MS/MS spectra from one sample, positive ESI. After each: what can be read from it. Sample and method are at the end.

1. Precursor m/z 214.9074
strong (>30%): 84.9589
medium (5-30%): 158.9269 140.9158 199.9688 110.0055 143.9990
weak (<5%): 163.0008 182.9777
Reads as inorganic or metal-containing ion. Estimated probability 0.80. Observed at 0.7 min.

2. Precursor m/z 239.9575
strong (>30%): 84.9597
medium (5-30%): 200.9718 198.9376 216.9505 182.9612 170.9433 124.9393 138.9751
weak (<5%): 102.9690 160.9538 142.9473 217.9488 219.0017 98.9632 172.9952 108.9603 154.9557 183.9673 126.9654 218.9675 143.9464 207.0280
Reads as inorganic or metal-containing ion. Estimated probability 0.80. Observed at 0.7 min.

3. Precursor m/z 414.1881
strong (>30%): 121.0662 [C8H9O+] 150.0895 [C9H12NO+]
medium (5-30%): 398.2411 122.0704 151.0905 93.0702 [C7H9+] 294.1297 [C22H16N+ loss of CH12O6] 149.0681 296.2615 123.0990 70.0770 145.0213
Best ion formula, uncertain: C23H28NO6+. A better scan would help confirm this. Estimated probability 0.70. Observed at 4.0 min.

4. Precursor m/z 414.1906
strong (>30%): 121.0663 [C8H9O+] 150.0902 [C9H12NO+]
medium (5-30%): 414.1864 [C23H28NO6+ precursor] 398.2340 122.0659 151.0924 294.1239 398.3157 201.1231
weak (<5%): 147.0398 265.1078 [C14H17O5+ loss of C9H11NO] 223.1461 [C17H19+ loss of C6H9NO6] 266.1051 [C13H16NO5+ loss of C10H12O] 191.1233
Best ion formula, uncertain: C23H28NO6+. A better scan would help confirm this. Estimated probability 0.71. Observed at 4.1 min.

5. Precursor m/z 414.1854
strong (>30%): 121.0651 [C8H9O+] 150.0913 [C9H12NO+]
medium (5-30%): 414.1861 [C23H28NO6+ precursor] 151.0959 122.0688 398.2329
weak (<5%): 190.1172 399.2585 294.1595 265.1097 294.2029 103.0531 123.0771 93.0673
Best ion formula, uncertain: C23H28NO6+. Estimated probability 0.73. Observed at 4.2 min.

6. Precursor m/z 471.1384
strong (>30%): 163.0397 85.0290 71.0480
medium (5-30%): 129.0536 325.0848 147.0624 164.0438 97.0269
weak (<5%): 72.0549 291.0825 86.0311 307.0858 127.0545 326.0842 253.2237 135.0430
Reads as metal adduct ion. Estimated probability 0.58. Observed at 5.9 min.

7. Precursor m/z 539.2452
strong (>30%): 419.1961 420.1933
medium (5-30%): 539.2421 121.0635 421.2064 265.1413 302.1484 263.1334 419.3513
Best ion formula, uncertain: C27H39O11+. A better scan would help confirm this. Observed at 8.0 min.

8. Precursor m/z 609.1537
strong (>30%): 177.0545 [C10H9O3+] 313.0716 [C17H13O6+]
medium (5-30%): 609.1566 [C31H29O13+ precursor] 178.0583
weak (<5%): 314.0723 145.0300 [C9H5O2+] 433.1076 601.9399 591.1567 591.2605 415.0851 179.0629 433.1761 295.0554 314.1256 592.1450 337.0644 462.2553 379.0816 117.0329
[M+H]+ of C31H28O13; a weak lead is Vitexin 2''-O-(E)-ferulate, COc1cc(C=CC(=O)OC2C(c3c(O)cc4oc(-c5ccc(O)cc5)cc(=O)c4c3O)OC(CO)C(O)C2O)ccc1O or something close to it. Class: Flavonoids. Estimated probability 0.53. Observed at 8.7 min.
Chance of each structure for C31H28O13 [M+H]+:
COc1cc(C=CC(=O)OC2C(c3c(O)cc(O)c4c(=O)cc(-c5ccc(O)cc5)oc34)OC(CO)C(O)C2O)ccc1O 26%
Vitexin 2''-O-(E)-ferulate, COc1cc(C=CC(=O)OC2C(c3c(O)cc4oc(-c5ccc(O)cc5)cc(=O)c4c3O)OC(CO)C(O)C2O)ccc1O 7%
something else 67%

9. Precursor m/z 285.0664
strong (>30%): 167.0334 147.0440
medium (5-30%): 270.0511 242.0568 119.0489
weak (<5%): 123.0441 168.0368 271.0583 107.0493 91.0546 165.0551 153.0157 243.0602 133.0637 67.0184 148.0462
Probably not a sample metabolite as such: calcium adduct ion, CaC11H17O6+. Estimated probability 0.54. Observed at 11.7 min.

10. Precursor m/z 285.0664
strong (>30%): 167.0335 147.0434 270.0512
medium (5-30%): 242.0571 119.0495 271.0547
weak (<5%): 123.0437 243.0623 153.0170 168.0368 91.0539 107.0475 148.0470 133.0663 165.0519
Probably not a sample metabolite as such: calcium adduct ion, CaC11H17O6+. Estimated probability 0.54. Observed at 11.7 min.

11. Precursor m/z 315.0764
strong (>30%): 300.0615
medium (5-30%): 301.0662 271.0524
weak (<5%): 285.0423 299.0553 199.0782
Reads as metal adduct ion. Estimated probability 0.62. Observed at 12.5 min.

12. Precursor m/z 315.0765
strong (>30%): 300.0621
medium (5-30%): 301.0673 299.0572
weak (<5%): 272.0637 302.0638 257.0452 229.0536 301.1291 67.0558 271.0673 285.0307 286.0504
Reads as metal adduct ion. Estimated probability 0.62. Observed at 12.5 min.

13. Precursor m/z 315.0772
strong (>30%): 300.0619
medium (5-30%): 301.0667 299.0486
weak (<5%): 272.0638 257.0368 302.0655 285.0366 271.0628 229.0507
Reads as metal adduct ion. Estimated probability 0.62. Observed at 12.5 min.

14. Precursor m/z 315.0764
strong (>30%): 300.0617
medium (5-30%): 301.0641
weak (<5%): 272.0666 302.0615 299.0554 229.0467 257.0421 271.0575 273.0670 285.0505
Reads as metal adduct ion. Estimated probability 0.62. Observed at 12.5 min.

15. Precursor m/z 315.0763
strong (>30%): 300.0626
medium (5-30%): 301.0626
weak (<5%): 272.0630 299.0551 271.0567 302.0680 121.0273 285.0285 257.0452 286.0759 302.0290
Reads as metal adduct ion. Estimated probability 0.62. Observed at 12.5 min.

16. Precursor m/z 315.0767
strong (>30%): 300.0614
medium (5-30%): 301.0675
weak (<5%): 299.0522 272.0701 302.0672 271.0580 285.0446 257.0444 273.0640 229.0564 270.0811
Reads as metal adduct ion. Estimated probability 0.62. Observed at 12.5 min.

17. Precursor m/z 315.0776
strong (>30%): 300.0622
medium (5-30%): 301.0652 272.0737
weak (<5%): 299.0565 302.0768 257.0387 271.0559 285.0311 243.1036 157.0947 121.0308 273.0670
Reads as metal adduct ion. Estimated probability 0.62. Observed at 12.5 min.

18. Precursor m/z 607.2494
strong (>30%): 607.2523 [C32H40NaO10+ precursor]
weak (<5%): 547.2318 549.3056 199.1484 [C15H19+]
Best ion formula, uncertain: C32H40NaO10+. Estimated probability 0.71. Observed at 19.1 min.

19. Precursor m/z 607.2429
strong (>30%): 607.2516 [C32H40NaO10+ precursor]
weak (<5%): 547.2312 547.2789 579.2614 [C31H40NaO9+ loss of CO] 579.2202 [C30H36NaO10+ loss of C2H4] 263.1667 [C16H23O3+] 95.0851 [C7H11+] 576.4012
Best ion formula, uncertain: C32H40NaO10+. A better scan would help confirm this. Estimated probability 0.70. Observed at 19.2 min.

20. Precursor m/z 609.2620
strong (>30%): 609.2664 [C32H42NaO10+ precursor]
medium (5-30%): 591.2556 [C32H40NaO9+ loss of H2O]
weak (<5%): 592.2610 559.2531 515.3082 323.0992 [C12H19O10+]
Best ion formula, uncertain: C32H42NaO10+. A better scan would help confirm this. Estimated probability 0.77. Observed at 20.1 min.

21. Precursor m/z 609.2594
strong (>30%): 609.2640 [C32H42NaO10+ precursor]
medium (5-30%): 591.2589 [C32H40NaO9+ loss of H2O]
weak (<5%): 591.3704 592.2448
Best ion formula, uncertain: C32H42NaO10+. A better scan would help confirm this. Estimated probability 0.75. Observed at 20.6 min.

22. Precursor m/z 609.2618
strong (>30%): 609.2677 [C32H42NaO10+ precursor]
medium (5-30%): 591.2568 [C32H40NaO9+ loss of H2O] 592.2654
weak (<5%): 531.2992 411.3416 593.2672 275.1074 511.3042 532.3751
Best ion formula, uncertain: C32H42NaO10+. A better scan would help confirm this. Estimated probability 0.76. Observed at 20.6 min.

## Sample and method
Sample origin: Eremophila rostrata
Mass spectrometer: micrOTOF-Q II
Preparation in this study: Leaf material extracted (weight normalised), 50% acetonitrile extract, LC-MS/MS on micrOTOF-Q II, used for feature-based molecular networking.
Phylogenetic clade: ag
Material: leaf extract
Setting: eremean
Project: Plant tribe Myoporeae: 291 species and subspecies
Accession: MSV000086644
